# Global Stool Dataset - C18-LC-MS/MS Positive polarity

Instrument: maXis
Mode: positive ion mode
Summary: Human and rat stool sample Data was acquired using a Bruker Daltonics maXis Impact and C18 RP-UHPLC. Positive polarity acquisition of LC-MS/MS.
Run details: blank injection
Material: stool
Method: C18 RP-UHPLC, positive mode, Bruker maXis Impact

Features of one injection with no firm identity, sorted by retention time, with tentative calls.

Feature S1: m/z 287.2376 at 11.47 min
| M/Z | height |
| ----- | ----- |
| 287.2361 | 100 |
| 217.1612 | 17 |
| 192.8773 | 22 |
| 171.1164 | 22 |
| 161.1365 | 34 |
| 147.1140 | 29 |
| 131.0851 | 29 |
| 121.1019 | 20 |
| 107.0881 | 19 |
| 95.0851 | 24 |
Tentative composition C20H31O+. This scan alone may not settle the call. Some main peaks are unassigned, so the spectrum may be mixed.

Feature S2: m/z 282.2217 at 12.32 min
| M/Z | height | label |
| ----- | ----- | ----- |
| 282.2217 | 93 | C20H28N+ precursor |
| 228.8924 | 5 |  |
| 211.1347 | 21 |  |
| 210.1288 | 10 | C15H16N+ (C5H12 lost) |
| 202.8670 | 8 |  |
| 183.1153 | 5 | C14H15+ (C6H13N lost) |
| 169.0909 | 7 |  |
| 135.0992 | 11 |  |
| 134.0957 | 100 | C9H12N+ |
| 97.0676 | 5 |  |
Tentatively DBDPA, CC(C)(C)c1ccc(Nc2ccc(C(C)(C)C)cc2)cc1 or a related isomer (C20H27N, [M+H]+). Likely class: Benzene and substituted derivatives. Confidence 0.58.
Possible structures for C20H27N [M+H]+ (probability): DBDPA, CC(C)(C)c1ccc(Nc2ccc(C(C)(C)C)cc2)cc1, p=0.35 | something else, p=0.65

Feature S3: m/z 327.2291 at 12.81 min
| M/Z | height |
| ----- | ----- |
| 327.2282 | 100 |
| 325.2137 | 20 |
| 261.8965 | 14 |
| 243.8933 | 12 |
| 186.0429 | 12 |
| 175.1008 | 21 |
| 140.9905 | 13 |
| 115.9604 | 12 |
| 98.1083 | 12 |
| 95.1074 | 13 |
Tentative composition C20H32NaO2+. This scan alone may not settle the call. Some main peaks are unassigned, so the spectrum may be mixed.
